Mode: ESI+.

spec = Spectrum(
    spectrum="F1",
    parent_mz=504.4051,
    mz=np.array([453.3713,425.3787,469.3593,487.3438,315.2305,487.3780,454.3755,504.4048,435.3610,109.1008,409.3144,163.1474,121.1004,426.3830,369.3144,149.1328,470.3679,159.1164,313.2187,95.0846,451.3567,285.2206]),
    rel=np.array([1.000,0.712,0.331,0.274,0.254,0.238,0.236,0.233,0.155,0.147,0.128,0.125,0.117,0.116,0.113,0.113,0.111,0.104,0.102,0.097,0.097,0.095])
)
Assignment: Tentative composition C31H54NO4+. Observed at 10.5 min.

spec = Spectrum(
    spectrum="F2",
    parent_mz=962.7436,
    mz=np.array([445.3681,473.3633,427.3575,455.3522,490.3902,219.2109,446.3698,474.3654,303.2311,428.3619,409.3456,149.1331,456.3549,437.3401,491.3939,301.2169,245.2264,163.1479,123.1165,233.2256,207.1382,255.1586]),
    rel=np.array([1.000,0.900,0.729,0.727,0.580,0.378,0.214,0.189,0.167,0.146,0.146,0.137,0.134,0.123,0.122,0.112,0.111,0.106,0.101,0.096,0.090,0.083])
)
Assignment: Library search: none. Formula: undetermined. Observed at 10.6 min.

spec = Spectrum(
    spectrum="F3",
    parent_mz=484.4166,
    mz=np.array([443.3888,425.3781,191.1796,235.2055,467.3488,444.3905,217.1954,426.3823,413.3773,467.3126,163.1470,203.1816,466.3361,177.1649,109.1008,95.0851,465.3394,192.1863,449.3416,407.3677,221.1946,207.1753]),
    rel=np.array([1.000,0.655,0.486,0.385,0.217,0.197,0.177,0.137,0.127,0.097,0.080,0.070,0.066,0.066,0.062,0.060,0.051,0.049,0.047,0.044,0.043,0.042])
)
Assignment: Tentative composition C32H54NO2+. Confidence 0.82. Observed at 10.5 min.
Annotated peaks: 95.0851 = C7H11+; 109.1008 = C8H13+; 177.1649 = C13H21+; 191.1796 = C14H23+; 203.1816 = C15H23+; 207.1753 = C14H23O+; 217.1954 = C16H25+; 235.2055 = C16H27O+; 407.3677 = C30H47+ (loss of C2H7NO2); 413.3773 = C29H49O+ (loss of C3H5NO); 425.3781 = C30H49O+ (loss of C2H5NO); 443.3888 = C30H51O2+ (loss of C2H3N)

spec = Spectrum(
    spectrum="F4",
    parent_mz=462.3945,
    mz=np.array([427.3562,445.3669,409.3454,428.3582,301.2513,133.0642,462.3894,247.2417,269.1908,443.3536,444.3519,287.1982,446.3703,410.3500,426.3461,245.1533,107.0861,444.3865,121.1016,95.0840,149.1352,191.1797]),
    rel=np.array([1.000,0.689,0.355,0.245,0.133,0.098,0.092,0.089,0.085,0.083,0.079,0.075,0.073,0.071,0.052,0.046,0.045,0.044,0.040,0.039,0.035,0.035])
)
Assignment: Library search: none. Formula candidates: C29H52NO3+ (55% of fragment height); C27H53NNaO3+ (63% of fragment height). Assuming C29H52NO3+: assigned ions: 445.3669 C29H49O3+, 444.3865 C29H50NO2+, 427.3562 C29H47O2+, 409.3454 C29H45O+, 247.2417 C18H31+, 245.1533 C16H21O2+, 133.0642 C9H9O+, 107.0861 C8H11+. Neutral losses: NH3 to 445.3669, H2O + NH3 to 427.3562. Observed at 10.5 min.

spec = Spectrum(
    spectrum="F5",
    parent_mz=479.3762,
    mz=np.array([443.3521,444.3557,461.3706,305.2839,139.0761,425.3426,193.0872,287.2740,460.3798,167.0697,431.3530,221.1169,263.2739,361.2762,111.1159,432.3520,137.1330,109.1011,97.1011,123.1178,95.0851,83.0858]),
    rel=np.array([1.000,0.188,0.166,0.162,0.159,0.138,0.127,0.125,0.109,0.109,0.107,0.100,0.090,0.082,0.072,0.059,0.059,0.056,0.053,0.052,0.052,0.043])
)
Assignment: Tentative composition C29H51O5+. Confidence 0.57. Observed at 10.5 min.
Annotated peaks: 83.0858 = C6H11+; 95.0851 = C7H11+; 97.1011 = C7H13+; 109.1011 = C8H13+; 137.1330 = C10H17+; 139.0761 = C8H11O2+; 193.0872 = C11H13O3+; 221.1169 = C13H17O3+; 263.2739 = C19H35+; 287.2740 = C21H35+; 305.2839 = C21H37O+; 361.2762 = C23H37O3+; 425.3426 = C29H45O2+ (loss of 3 H2O); 431.3530 = C28H47O3+ (loss of CH4O2); 443.3521 = C29H47O3+ (loss of 2 H2O)

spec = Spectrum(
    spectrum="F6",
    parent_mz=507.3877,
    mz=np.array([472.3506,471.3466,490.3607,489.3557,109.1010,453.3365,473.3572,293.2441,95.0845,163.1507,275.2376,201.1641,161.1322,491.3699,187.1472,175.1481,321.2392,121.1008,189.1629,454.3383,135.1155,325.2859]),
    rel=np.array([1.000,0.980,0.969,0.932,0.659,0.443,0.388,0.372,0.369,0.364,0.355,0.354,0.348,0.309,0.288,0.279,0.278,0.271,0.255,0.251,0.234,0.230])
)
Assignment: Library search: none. Formula: undetermined. Neutral losses: NH3 to 490.3607, H2O + NH3 to 472.3506. By mass alone: 109.1010 C8H13+. Observed at 10.5 min.

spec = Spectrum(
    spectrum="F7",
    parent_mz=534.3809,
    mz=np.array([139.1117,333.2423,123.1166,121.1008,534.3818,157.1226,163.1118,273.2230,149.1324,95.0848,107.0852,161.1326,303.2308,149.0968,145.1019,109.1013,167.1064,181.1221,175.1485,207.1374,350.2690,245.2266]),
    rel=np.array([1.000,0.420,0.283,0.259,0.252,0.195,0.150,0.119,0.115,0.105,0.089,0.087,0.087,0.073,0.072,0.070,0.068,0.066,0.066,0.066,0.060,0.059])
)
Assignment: Likely formula C31H48O6 ([M+NH4]+, ion C31H52NO6+). Confidence 0.87. Observed at 10.6 min.
Annotated peaks: 95.0848 = C7H11+; 107.0852 = C8H11+; 109.1013 = C8H13+; 139.1117 = C9H15O+; 145.1019 = C11H13+; 149.0968 = C10H13O+; 157.1226 = C9H17O2+; 163.1118 = C11H15O+; 167.1064 = C10H15O2+; 181.1221 = C11H17O2+; 207.1374 = C13H19O2+; 245.2266 = C18H29+; 273.2230 = C19H29O+; 333.2423 = C21H33O3+; 350.2690 = C21H36NO3+; 534.3818 = C31H52NO6+ (precursor)

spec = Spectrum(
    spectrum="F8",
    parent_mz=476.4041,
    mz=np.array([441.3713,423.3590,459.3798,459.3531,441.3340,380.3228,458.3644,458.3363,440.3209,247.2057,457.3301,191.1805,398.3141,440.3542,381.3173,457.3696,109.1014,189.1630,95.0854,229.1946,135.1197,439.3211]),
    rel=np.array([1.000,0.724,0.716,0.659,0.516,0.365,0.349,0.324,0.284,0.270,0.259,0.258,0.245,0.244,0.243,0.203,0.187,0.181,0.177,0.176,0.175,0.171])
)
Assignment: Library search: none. Formula: undetermined. Neutral losses: NH3 to 459.3798. By mass alone: 109.1014 C8H13+, 95.0854 C7H11+. Observed at 10.5 min.

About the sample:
Source given for the study: eudicotyledons
Acquired on: Maxis II q-TOF
Preparation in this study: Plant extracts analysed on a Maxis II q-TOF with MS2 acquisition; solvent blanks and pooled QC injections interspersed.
Study: Various plant parts
Repository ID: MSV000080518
